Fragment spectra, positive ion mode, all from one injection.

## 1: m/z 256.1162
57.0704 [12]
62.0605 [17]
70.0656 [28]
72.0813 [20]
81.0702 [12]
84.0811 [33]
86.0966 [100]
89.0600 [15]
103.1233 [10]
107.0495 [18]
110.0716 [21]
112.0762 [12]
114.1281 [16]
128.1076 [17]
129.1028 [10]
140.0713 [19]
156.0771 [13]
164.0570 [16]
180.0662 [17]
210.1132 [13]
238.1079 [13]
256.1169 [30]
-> Likely formula C10H19NO5 ([M+Na]+, ion C10H19NNaO5+). Another ion of the same compound would help confirm this. (p = 0.81). Retention 78 s.
Peaks: 57.0704 C4H9+; 62.0605 C2H8NO+; 70.0656 C4H8N+; 72.0813 C4H10N+; 81.0702 C6H9+; 84.0811 C5H10N+; 86.0966 C5H12N+; 89.0600 C4H9O2+; 107.0495 C7H7O+; 112.0762 C6H10NO+; 114.1281 C7H16N+; 128.1076 C7H14NO+; 140.0713 C7H10NO2+; 256.1169 C10H19NNaO5+ (precursor)

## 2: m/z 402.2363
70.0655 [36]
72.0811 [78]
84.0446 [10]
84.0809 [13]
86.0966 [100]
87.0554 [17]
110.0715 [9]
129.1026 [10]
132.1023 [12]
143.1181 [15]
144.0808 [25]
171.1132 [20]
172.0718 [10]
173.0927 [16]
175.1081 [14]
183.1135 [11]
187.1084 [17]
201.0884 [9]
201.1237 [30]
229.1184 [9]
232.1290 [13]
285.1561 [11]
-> Small ions: 173.0927 C7H13N2O3+, 172.0718 C6H10N3O3+, 171.1132 C8H15N2O2+, 144.0808 C10H10N+, 143.1181 C7H15N2O+, 132.1023 C6H14NO2+, 129.1026 C6H13N2O+, 110.0715 C5H8N3+, 87.0554 C3H7N2O+, 86.0966 C5H12N+, 84.0809 C5H10N+, 84.0446 C4H6NO+, 72.0811 C4H10N+, 70.0655 C4H8N+. Formula: undetermined. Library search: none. Retention 87 s.

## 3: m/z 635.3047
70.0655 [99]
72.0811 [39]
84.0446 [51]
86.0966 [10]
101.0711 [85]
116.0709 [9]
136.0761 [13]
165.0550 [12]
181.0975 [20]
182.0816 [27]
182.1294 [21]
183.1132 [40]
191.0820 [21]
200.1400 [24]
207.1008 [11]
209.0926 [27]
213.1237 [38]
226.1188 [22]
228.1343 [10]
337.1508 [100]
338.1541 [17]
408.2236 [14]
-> [M+H]+ of C29H42N6O10; a weak lead is CC(C)C(NC(=O)C(CCC(N)=O)NC(=O)C1CCCN1C(=O)C(N)CCC(=O)O)C(=O)NC(Cc1ccc(O)cc1)C(=O)O or something close to it. (p = 0.50). Retention 135 s.
Structure candidates for C29H42N6O10 [M+H]+, most likely first: CC(C)C(NC(=O)C(CCC(N)=O)NC(=O)C1CCCN1C(=O)C(N)CCC(=O)O)C(=O)NC(Cc1ccc(O)cc1)C(=O)O, p=0.16; other, p=0.84
Peaks: 70.0655 C4H8N+; 72.0811 C4H10N+; 84.0446 C4H6NO+; 86.0966 C5H12N+; 101.0711 C4H9N2O+; 116.0709 C5H10NO2+; 136.0761 C8H10NO+; 165.0550 C9H9O3+; 181.0975 C9H13N2O2+; 182.0816 C9H12NO3+; 182.1294 C9H16N3O+; 183.1132 C9H15N2O2+; 191.0820 C10H11N2O2+; 200.1400 C9H18N3O2+; 207.1008 C10H13N3O2+•; 209.0926 C10H13N2O3+; 213.1237 C10H17N2O3+; 226.1188 C10H16N3O3+; 228.1343 C10H18N3O3+

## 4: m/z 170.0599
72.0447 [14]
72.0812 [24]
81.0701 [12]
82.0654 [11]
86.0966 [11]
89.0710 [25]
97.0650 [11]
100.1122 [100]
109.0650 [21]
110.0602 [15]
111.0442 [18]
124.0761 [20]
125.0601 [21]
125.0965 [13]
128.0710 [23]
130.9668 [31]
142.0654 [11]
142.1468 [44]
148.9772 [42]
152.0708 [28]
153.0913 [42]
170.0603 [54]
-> Tentative composition C11H8NO+. This spectrum alone may not be enough to confirm it. Much of the strong signal is not assigned to this ion. Retention 62 s.

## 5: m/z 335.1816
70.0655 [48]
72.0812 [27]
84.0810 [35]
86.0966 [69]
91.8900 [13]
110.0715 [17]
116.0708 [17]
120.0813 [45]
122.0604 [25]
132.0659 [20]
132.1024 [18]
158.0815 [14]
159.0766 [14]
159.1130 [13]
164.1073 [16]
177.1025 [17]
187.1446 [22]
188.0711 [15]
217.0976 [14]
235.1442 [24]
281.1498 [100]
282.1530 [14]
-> Tentative composition C14H27N2O7+. A better scan would help confirm this. (p = 0.71). Retention 49 s.
Peaks: 70.0655 C4H8N+; 72.0812 C4H10N+; 84.0810 C5H10N+; 86.0966 C5H12N+; 116.0708 C5H10NO2+; 120.0813 C8H10N+; 122.0604 C7H8NO+; 132.0659 C5H10NO3+; 132.1024 C6H14NO2+; 158.0815 C7H12NO3+; 159.0766 C6H11N2O3+; 159.1130 C7H15N2O2+; 164.1073 C10H14NO+; 177.1025 C10H13N2O+; 187.1446 C9H19N2O2+; 188.0711 C11H10NO2+; 217.0976 C12H13N2O2+; 235.1442 C13H19N2O2+; 281.1498 C14H21N2O4+ loss of 3 H2O

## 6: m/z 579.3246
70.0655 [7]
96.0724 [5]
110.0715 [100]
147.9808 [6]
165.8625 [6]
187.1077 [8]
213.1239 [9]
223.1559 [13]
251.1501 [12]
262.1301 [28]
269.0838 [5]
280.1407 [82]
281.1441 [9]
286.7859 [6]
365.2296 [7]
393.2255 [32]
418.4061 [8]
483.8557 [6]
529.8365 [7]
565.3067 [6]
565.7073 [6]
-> Small ions: 110.0715 C5H8N3+, 70.0655 C4H8N+. Formula: undetermined. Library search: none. Retention 86 s.

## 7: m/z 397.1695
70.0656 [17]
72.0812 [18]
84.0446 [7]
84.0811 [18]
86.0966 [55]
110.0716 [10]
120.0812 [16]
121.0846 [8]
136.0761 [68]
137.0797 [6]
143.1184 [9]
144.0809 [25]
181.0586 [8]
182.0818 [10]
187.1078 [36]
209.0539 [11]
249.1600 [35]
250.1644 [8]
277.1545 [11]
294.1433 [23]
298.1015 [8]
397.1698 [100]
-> Likely formula C15H26N4O7 ([M+Na]+, ion C15H26N4NaO7+). A better scan would help confirm this. (p = 0.91). Retention 78 s.
Peaks: 70.0656 C4H8N+; 72.0812 C4H10N+; 84.0446 C4H6NO+; 84.0811 C5H10N+; 86.0966 C5H12N+; 110.0716 C5H8N3+; 120.0812 C8H10N+; 136.0761 C8H10NO+; 143.1184 C7H15N2O+; 144.0809 C10H10N+; 181.0586 C6H10N2NaO3+; 182.0818 C9H12NO3+; 187.1078 C8H15N2O3+; 209.0539 C7H10N2NaO4+; 249.1600 C14H21N2O2+; 294.1433 C12H21N3NaO4+; 298.1015 C10H17N3NaO6+ loss of C5H9NO; 397.1698 C15H26N4NaO7+ (precursor)

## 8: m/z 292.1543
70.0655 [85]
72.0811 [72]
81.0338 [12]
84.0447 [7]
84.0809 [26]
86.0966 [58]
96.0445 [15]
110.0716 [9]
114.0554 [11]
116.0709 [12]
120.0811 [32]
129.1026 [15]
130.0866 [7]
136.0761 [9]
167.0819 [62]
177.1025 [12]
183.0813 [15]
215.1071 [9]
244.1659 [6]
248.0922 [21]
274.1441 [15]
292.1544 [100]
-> Tentative composition C16H22NO4+. (p = 0.55). Retention 69 s.
Peaks: 70.0655 C4H8N+; 72.0811 C4H10N+; 81.0338 C5H5O+; 84.0447 C4H6NO+; 84.0809 C5H10N+; 86.0966 C5H12N+; 96.0445 C5H6NO+; 114.0554 C5H8NO2+; 116.0709 C5H10NO2+; 120.0811 C8H10N+; 130.0866 C6H12NO2+; 136.0761 C8H10NO+; 183.0813 C13H11O+; 215.1071 C14H15O2+ loss of C2H7NO2; 248.0922 C13H14NO4+ loss of C3H8; 274.1441 C16H20NO3+ loss of H2O; 292.1544 C16H22NO4+ (precursor)

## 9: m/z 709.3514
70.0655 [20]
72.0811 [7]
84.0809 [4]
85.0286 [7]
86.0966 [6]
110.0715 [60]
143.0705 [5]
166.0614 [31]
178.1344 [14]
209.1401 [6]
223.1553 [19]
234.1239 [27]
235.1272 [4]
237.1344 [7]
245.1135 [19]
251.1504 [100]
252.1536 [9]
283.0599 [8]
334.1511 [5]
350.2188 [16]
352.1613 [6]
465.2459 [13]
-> Tentative composition C31H49N8O11+. (p = 0.64). Retention 124 s.
Structure candidates for C31H48N8O11 [M+H]+, most likely first: CC(C)CC(NC(=O)C(Cc1cnc[nH]1)NC(=O)C(N)C(C)C)C(=O)NC(CCC(=O)O)C(=O)NC(CC(=O)O)C(=O)N1CCCC1C(=O)O (in silico), p=0.11; other, p=0.89
Peaks: 70.0655 C4H8N+; 72.0811 C4H10N+; 84.0809 C5H10N+; 85.0286 C4H5O2+; 86.0966 C5H12N+; 110.0715 C5H8N3+; 143.0705 C7H11O3+; 166.0614 C7H8N3O2+; 178.1344 C10H16N3+; 209.1401 C10H17N4O+; 234.1239 C12H16N3O2+; 245.1135 C10H17N2O5+; 283.0599 C16H11O5+

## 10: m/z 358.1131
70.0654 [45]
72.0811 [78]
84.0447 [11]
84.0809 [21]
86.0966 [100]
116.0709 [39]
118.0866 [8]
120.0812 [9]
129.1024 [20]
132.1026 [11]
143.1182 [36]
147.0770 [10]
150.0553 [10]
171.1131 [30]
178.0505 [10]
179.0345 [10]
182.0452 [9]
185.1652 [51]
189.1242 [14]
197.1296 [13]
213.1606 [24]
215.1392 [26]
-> Small ions: 171.1131 C8H15N2O2+, 147.0770 C5H11N2O3+, 143.1182 C7H15N2O+, 132.1026 C6H14NO2+, 129.1024 C6H13N2O+, 120.0812 C8H10N+, 118.0866 C5H12NO2+, 116.0709 C5H10NO2+, 86.0966 C5H12N+, 84.0809 C5H10N+, 84.0447 C4H6NO+, 72.0811 C4H10N+, 70.0654 C4H8N+. Formula: undetermined. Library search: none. Retention 89 s.

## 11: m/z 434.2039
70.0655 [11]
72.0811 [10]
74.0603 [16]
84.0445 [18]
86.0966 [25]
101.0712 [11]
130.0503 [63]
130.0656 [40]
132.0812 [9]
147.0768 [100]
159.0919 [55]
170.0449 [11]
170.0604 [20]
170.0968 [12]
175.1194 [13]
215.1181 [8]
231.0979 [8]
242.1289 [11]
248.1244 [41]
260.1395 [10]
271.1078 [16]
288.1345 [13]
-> [M+H]+ of C20H27N5O6; probably CC(O)C(NC(=O)C(N)Cc1c[nH]c2ccccc12)C(=O)NC(CCC(N)=O)C(=O)O or a near isomer. (p = 0.74). Retention 46 s.
Structure candidates for C20H27N5O6 [M+H]+, most likely first: CC(O)C(NC(=O)C(N)Cc1c[nH]c2ccccc12)C(=O)NC(CCC(N)=O)C(=O)O, p=0.74; other, p=0.26
Peaks: 70.0655 C4H8N+; 72.0811 C4H10N+; 74.0603 C3H8NO+; 84.0445 C4H6NO+; 86.0966 C5H12N+; 101.0712 C4H9N2O+; 130.0503 C5H8NO3+; 130.0656 C9H8N+; 132.0812 C9H10N+; 147.0768 C5H11N2O3+; 159.0919 C10H11N2+; 170.0449 C7H8NO4+; 170.0604 C11H8NO+; 170.0968 C12H12N+; 175.1194 C6H15N4O2+; 215.1181 C13H15N2O+; 231.0979 C9H15N2O5+; 242.1289 C14H16N3O+; 248.1244 C9H18N3O5+; 260.1395 C14H18N3O2+; 271.1078 C15H15N2O3+; 288.1345 C15H18N3O3+

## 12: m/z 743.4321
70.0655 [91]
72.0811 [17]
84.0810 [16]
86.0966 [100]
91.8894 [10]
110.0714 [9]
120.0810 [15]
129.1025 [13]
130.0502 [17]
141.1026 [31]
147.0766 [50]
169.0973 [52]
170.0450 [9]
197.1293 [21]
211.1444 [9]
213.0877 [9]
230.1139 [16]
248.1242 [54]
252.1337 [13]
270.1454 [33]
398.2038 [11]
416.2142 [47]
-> Small ions: 170.0450 C7H8NO4+, 169.0973 C8H13N2O2+, 147.0766 C5H11N2O3+, 141.1026 C7H13N2O+, 130.0502 C5H8NO3+, 129.1025 C6H13N2O+, 120.0810 C8H10N+, 110.0714 C5H8N3+, 86.0966 C5H12N+, 84.0810 C5H10N+, 72.0811 C4H10N+, 70.0655 C4H8N+. Formula: undetermined. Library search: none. Retention 154 s.

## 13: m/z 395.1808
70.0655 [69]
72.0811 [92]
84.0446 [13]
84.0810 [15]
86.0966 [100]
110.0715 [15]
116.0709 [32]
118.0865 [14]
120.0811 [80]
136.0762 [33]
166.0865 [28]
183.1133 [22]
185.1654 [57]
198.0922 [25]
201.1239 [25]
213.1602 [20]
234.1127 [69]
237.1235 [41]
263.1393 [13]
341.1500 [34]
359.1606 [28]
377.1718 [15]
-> Likely formula C19H26N2O7 ([M+H]+, ion C19H27N2O7+). (p = 0.88). Retention 143 s.
Peaks: 70.0655 C4H8N+; 72.0811 C4H10N+; 84.0446 C4H6NO+; 84.0810 C5H10N+; 86.0966 C5H12N+; 116.0709 C5H10NO2+; 118.0865 C5H12NO2+; 120.0811 C8H10N+; 136.0762 C8H10NO+; 166.0865 C9H12NO2+; 183.1133 C9H15N2O2+; 185.1654 C10H21N2O+; 198.0922 C13H12NO+; 201.1239 C9H17N2O3+; 213.1602 C11H21N2O2+; 234.1127 C13H16NO3+; 237.1235 C12H17N2O3+; 263.1393 C14H19N2O3+; 341.1500 C19H21N2O4+ loss of 3 H2O; 359.1606 C19H23N2O5+ loss of 2 H2O; 377.1718 C19H25N2O6+ loss of H2O

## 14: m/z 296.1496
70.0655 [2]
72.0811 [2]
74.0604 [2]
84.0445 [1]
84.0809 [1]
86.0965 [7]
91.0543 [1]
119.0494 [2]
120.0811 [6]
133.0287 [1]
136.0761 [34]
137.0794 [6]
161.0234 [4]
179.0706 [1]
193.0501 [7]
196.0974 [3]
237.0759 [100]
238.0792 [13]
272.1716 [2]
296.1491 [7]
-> Tentative composition C15H22NO5+. Another ion of the same compound would help confirm this. (p = 0.56). Retention 92 s.
Peaks: 86.0965 C5H12N+; 120.0811 C8H10N+; 136.0761 C8H10NO+; 161.0234 C9H5O3+; 193.0501 C10H9O4+; 237.0759 C12H13O5+ loss of C3H9N; 296.1491 C15H22NO5+ (precursor)

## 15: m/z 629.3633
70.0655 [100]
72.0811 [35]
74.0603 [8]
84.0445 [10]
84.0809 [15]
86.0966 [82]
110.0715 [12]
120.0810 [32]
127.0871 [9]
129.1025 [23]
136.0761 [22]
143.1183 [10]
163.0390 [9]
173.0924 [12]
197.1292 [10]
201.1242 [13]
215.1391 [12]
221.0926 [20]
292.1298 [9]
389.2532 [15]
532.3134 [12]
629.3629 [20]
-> [M+Na]+ of C30H50N6O7; a weak lead is CC(C)C(NC(=O)C1CCCN1)C(=O)NC(C(=O)NC(C(=O)N1CCCC1C(=O)N1CCCC1C(=O)O)C(C)C)C(C)C or something close to it. Another ion of the same compound would help confirm this. (p = 0.56). Retention 153 s.
Peaks: 70.0655 C4H8N+; 72.0811 C4H10N+; 74.0603 C3H8NO+; 84.0445 C4H6NO+; 84.0809 C5H10N+; 86.0966 C5H12N+; 110.0715 C5H8N3+; 120.0810 C8H10N+; 127.0871 C6H11N2O+; 129.1025 C6H13N2O+; 136.0761 C8H10NO+; 143.1183 C7H15N2O+; 163.0390 C9H7O3+; 173.0924 C7H13N2O3+; 197.1292 C10H17N2O2+; 201.1242 C9H17N2O3+; 215.1391 C10H19N2O3+; 221.0926 C11H13N2O3+; 292.1298 C14H18N3O4+; 629.3629 C30H50N6NaO7+ (precursor)

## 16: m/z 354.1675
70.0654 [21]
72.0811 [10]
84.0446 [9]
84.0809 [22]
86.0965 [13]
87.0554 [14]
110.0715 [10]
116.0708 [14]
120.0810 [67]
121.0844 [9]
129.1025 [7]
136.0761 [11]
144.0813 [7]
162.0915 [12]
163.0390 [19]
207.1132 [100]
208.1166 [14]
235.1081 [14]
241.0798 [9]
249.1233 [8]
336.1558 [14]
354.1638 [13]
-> [M+H]+ of C16H23N3O6; a weak lead is Ser-Phe-Thr, CC(O)C(NC(=O)C(Cc1ccccc1)NC(=O)C(N)CO)C(=O)O or something close to it. (p = 0.52). Retention 53 s.
Structure candidates for C16H23N3O6 [M+H]+, most likely first: Ser-Phe-Thr, CC(O)C(NC(=O)C(Cc1ccccc1)NC(=O)C(N)CO)C(=O)O, p=0.52; Phe-Ser-Thr, CC(O)C(NC(=O)C(CO)NC(=O)C(N)Cc1ccccc1)C(=O)O, p=0.04; other, p=0.44
Peaks: 70.0654 C4H8N+; 72.0811 C4H10N+; 84.0446 C4H6NO+; 84.0809 C5H10N+; 86.0965 C5H12N+; 87.0554 C3H7N2O+; 110.0715 C5H8N3+; 116.0708 C5H10NO2+; 120.0810 C8H10N+; 129.1025 C6H13N2O+; 136.0761 C8H10NO+; 144.0813 C10H10N+; 162.0915 C10H12NO+; 163.0390 C9H7O3+; 207.1132 C11H15N2O2+; 235.1081 C12H15N2O3+; 249.1233 C13H17N2O3+; 336.1558 C16H22N3O5+ loss of H2O; 354.1638 C16H24N3O6+ (precursor)

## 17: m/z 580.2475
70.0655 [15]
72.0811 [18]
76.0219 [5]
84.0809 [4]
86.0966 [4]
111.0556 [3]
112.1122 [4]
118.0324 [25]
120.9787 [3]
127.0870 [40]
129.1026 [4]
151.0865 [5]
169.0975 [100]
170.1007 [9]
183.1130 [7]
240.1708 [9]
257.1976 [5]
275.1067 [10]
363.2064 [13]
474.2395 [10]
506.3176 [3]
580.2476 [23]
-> Small ions: 169.0975 C8H13N2O2+, 127.0870 C6H11N2O+, 72.0811 C4H10N+, 70.0655 C4H8N+. Ranked ion formulas (unconfirmed): C31H38N3O6S+, score 0.10. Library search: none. Retention 116 s.

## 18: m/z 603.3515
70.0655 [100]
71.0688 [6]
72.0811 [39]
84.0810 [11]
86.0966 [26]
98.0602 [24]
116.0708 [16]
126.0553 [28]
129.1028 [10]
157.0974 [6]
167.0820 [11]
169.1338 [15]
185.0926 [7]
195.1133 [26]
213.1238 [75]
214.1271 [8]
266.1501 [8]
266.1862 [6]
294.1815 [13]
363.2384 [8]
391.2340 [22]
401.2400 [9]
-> [M+H]+ of C30H46N6O7; probably CC(C)C(N)C(=O)N1CCCC1C(=O)N1CCCC1C(=O)N1CCCC1C(=O)N1CCCC1C(=O)N1CCCC1C(=O)O or a near isomer. Class: Polypeptides. (p = 0.73). Retention 135 s.
Structure candidates for C30H46N6O7 [M+H]+, most likely first: CC(C)C(N)C(=O)N1CCCC1C(=O)N1CCCC1C(=O)N1CCCC1C(=O)N1CCCC1C(=O)N1CCCC1C(=O)O, p=0.73; other, p=0.27
Peaks: 70.0655 C4H8N+; 72.0811 C4H10N+; 84.0810 C5H10N+; 86.0966 C5H12N+; 98.0602 C5H8NO+; 116.0708 C5H10NO2+; 126.0553 C6H8NO2+; 129.1028 C6H13N2O+; 157.0974 C7H13N2O2+; 167.0820 C8H11N2O2+; 169.1338 C9H17N2O+; 185.0926 C8H13N2O3+; 195.1133 C10H15N2O2+; 213.1238 C10H17N2O3+; 266.1501 C13H20N3O3+; 266.1862 C14H24N3O2+; 294.1815 C15H24N3O3+; 363.2384 C18H35O7+; 391.2340 C20H31N4O4+; 401.2400 C18H33N4O6+

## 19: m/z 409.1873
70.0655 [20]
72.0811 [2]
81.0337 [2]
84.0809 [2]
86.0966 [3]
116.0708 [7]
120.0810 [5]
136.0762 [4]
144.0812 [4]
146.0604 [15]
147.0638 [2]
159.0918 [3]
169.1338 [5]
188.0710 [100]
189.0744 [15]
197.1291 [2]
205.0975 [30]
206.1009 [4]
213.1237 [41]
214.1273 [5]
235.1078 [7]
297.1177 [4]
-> [2M+H]+ of C11H12N2O2, probably Tryptophan, NC(Cc1c[nH]c2ccccc12)C(=O)O. Another ion of the same compound would help confirm this. (p = 0.76). Retention 60 s.
Peaks: 70.0655 C4H8N+; 116.0708 C5H10NO2+; 120.0810 C8H10N+; 146.0604 C9H8NO+; 169.1338 C9H17N2O+; 188.0710 C11H10NO2+ from *C(Cc1c[nH]c2ccccc12)C(=O)O; 205.0975 C11H13N2O2+; 213.1237 C10H17N2O3+; 235.1078 C12H15N2O3+

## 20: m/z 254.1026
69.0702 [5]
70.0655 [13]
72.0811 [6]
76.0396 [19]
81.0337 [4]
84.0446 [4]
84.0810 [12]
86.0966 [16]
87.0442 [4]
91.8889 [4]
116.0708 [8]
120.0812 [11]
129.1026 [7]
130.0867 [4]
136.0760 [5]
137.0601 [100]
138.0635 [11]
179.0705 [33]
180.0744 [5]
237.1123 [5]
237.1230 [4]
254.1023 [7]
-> Tentative composition C12H16NO5+. This spectrum alone may not be enough to confirm it. (p = 0.76). Retention 123 s.
Peaks: 69.0702 C5H9+; 70.0655 C4H8N+; 72.0811 C4H10N+; 76.0396 C2H6NO2+; 84.0810 C5H10N+; 86.0966 C5H12N+; 116.0708 C5H10NO2+; 120.0812 C8H10N+; 136.0760 C8H10NO+; 137.0601 C8H9O2+; 179.0705 C10H11O3+ loss of C2H5NO2; 254.1023 C12H16NO5+ (precursor)

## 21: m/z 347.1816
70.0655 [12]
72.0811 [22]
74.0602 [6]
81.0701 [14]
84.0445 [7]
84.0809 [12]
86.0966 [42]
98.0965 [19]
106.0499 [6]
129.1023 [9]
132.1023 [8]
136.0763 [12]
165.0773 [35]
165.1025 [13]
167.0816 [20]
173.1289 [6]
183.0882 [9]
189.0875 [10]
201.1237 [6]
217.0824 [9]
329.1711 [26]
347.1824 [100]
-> Tentative composition C15H27N2O7+. (p = 0.57). Retention 74 s.
Peaks: 70.0655 C4H8N+; 72.0811 C4H10N+; 74.0602 C3H8NO+; 81.0701 C6H9+; 84.0445 C4H6NO+; 84.0809 C5H10N+; 86.0966 C5H12N+; 98.0965 C6H12N+; 106.0499 C3H8NO3+; 129.1023 C6H13N2O+; 132.1023 C6H14NO2+; 136.0763 C8H10NO+; 165.1025 C9H13N2O+; 167.0816 C8H11N2O2+; 173.1289 C8H17N2O2+; 189.0875 C7H13N2O4+; 201.1237 C9H17N2O3+; 217.0824 C8H13N2O5+; 329.1711 C15H25N2O6+ loss of H2O; 347.1824 C15H27N2O7+ (precursor)

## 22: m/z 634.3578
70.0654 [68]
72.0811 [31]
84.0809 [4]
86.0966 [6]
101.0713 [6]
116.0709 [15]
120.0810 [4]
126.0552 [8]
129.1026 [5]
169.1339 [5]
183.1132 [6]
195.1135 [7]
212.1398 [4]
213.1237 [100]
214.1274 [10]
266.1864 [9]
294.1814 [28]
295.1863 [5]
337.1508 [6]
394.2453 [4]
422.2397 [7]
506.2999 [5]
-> Small ions: 169.1339 C9H17N2O+, 129.1026 C6H13N2O+, 126.0552 C6H8NO2+, 116.0709 C5H10NO2+, 101.0713 C4H9N2O+, 86.0966 C5H12N+, 72.0811 C4H10N+, 70.0654 C4H8N+. Formula: undetermined. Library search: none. Retention 133 s.

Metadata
Organism or sample type: Homo sapiens
Acquired on: Q Exactive
Preparation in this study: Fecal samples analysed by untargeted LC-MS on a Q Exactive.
Clinical group: inflammatory bowel disease
Material: feces
Project: IBD Stool Samples Metabolomics
Accession: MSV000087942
